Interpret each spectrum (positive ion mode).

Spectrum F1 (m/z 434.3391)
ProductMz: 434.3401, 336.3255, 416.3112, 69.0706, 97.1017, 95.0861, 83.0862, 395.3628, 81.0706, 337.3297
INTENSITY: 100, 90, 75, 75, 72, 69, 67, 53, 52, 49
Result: Low-mass fragments fit 97.1017 C7H13+, 95.0861 C7H11+, 83.0862 C6H11+, 81.0706 C6H9+, 69.0706 C5H9+. Candidate ion formulas, none certain: C30H44NO+ 0.33. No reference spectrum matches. Retention 1.6 min.

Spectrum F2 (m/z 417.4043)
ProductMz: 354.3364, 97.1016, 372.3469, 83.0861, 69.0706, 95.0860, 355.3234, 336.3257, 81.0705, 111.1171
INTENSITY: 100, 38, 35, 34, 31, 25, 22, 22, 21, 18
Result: Neutral losses: C2H7N to 372.3469. Low-mass fragments fit 111.1171 C8H15+, 97.1016 C7H13+, 95.0860 C7H11+, 83.0861 C6H11+, 81.0705 C6H9+, 69.0706 C5H9+. No formula scored well. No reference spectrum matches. Retention 1.3 min.

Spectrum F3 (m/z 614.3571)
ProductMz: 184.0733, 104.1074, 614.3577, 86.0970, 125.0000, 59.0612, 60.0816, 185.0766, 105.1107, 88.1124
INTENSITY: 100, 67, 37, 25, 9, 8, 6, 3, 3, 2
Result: Low-mass fragments fit 104.1074 C5H14NO+, 86.0970 C5H12N+, 60.0816 C3H10N+, 59.0612 C2H7N2+. Commonly read as 104.1074 (choline), though other structures fit. No formula scored well. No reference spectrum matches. Retention 1.4 min.

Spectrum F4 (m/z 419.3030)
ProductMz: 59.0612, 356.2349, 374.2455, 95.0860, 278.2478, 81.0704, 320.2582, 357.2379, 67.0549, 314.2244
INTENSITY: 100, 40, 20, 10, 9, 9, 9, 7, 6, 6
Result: Neutral losses: C2H7N to 374.2455. Low-mass fragments fit 95.0860 C7H11+, 81.0704 C6H9+, 67.0549 C5H7+, 59.0612 C2H7N2+. No formula scored well. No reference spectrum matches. Retention 1.2 min.

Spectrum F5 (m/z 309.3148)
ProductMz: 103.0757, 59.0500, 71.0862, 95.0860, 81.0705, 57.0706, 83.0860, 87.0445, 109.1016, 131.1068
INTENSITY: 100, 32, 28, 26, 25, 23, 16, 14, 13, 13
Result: Low-mass fragments fit 109.1016 C8H13+, 95.0860 C7H11+, 87.0445 C4H7O2+, 83.0860 C6H11+, 81.0705 C6H9+, 71.0862 C5H11+, 59.0500 C3H7O+, 57.0706 C4H9+. No formula scored well. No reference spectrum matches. Retention 2.2 min.

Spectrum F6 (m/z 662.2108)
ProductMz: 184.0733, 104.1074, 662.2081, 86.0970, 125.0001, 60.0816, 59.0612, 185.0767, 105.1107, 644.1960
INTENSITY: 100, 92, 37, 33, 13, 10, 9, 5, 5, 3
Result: Low-mass fragments fit 104.1074 C5H14NO+, 86.0970 C5H12N+, 60.0816 C3H10N+, 59.0612 C2H7N2+. Commonly read as 104.1074 (choline), though other structures fit. No formula scored well. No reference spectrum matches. Retention 1.3 min.

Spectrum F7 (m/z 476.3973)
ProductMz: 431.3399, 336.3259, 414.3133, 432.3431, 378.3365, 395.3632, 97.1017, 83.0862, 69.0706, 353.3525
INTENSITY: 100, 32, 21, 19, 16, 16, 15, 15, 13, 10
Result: Neutral losses: C2H7N to 431.3399. Low-mass fragments fit 97.1017 C7H13+, 83.0862 C6H11+, 69.0706 C5H9+. No formula scored well. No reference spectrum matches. Retention 1.6 min.

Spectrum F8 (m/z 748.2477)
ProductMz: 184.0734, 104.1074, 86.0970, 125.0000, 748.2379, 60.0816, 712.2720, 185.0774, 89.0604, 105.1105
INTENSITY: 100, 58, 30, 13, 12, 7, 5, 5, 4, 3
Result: Low-mass fragments fit 104.1074 C5H14NO+, 86.0970 C5H12N+, 60.0816 C3H10N+. Commonly read as 104.1074 (choline), though other structures fit. No formula scored well. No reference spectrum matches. Retention 1.1 min.

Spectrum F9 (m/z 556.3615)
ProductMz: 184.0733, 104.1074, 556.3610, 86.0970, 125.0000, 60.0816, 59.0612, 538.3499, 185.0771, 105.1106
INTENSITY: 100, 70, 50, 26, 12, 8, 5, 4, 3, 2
assignment: -, C5H14NO+, C26H55NO9P+ (precursor), C5H12N+, C2H6O4P+, C3H10N+, -, C26H53NO8P+ loss of H2O, -, -
Result: Tentatively the lipid LPC 18:0;O2 (C26H54NO9P, [M+H]+). (p = 0.79). Retention 0.8 min.

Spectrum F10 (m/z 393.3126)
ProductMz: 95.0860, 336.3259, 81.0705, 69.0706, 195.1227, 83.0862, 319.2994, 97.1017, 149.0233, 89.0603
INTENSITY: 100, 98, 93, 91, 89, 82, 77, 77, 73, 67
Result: Low-mass fragments fit 97.1017 C7H13+, 95.0860 C7H11+, 89.0603 C4H9O2+, 83.0862 C6H11+, 81.0705 C6H9+, 69.0706 C5H9+. Commonly read as 89.0603 (polyethylene glycol unit), though other structures fit. No formula scored well. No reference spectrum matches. Retention 2.0 min.

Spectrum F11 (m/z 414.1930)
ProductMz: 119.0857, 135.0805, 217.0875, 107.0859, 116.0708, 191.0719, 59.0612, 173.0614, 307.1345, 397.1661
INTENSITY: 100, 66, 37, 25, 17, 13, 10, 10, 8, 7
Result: Low-mass fragments fit 119.0857 C9H11+, 116.0708 C5H10NO2+, 107.0859 C8H11+, 59.0612 C2H7N2+. No formula scored well. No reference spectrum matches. Retention 0.8 min.

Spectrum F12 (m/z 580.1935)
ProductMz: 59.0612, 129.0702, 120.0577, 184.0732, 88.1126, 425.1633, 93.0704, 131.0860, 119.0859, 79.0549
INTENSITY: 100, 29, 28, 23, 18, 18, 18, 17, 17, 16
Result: Low-mass fragments fit 131.0860 C10H11+, 129.0702 C10H9+, 119.0859 C9H11+, 93.0704 C7H9+, 88.1126 C5H14N+, 79.0549 C6H7+, 59.0612 C2H7N2+. No formula scored well. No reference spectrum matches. Retention 1.2 min.

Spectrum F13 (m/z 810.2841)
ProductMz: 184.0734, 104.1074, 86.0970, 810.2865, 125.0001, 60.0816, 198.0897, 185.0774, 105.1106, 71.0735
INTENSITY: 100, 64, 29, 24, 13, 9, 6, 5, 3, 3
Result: Low-mass fragments fit 104.1074 C5H14NO+, 86.0970 C5H12N+, 60.0816 C3H10N+. Commonly read as 104.1074 (choline), though other structures fit. No formula scored well. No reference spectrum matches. Retention 1.1 min.

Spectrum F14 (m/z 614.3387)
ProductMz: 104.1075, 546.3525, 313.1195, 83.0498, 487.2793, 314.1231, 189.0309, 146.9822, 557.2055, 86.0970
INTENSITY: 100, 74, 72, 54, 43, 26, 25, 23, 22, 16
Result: Low-mass fragments fit 104.1075 C5H14NO+, 86.0970 C5H12N+, 83.0498 C5H7O+. Commonly read as 104.1075 (choline), though other structures fit. No formula scored well. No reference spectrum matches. Retention 2.3 min.

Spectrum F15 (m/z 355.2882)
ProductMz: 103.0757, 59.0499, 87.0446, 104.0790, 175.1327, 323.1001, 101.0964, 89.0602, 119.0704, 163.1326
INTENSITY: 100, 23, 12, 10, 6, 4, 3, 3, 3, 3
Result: Low-mass fragments fit 87.0446 C4H7O2+, 59.0499 C3H7O+. No formula scored well. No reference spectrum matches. Retention 0.8 min.

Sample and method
Organism or sample type: Homo sapiens
Preparation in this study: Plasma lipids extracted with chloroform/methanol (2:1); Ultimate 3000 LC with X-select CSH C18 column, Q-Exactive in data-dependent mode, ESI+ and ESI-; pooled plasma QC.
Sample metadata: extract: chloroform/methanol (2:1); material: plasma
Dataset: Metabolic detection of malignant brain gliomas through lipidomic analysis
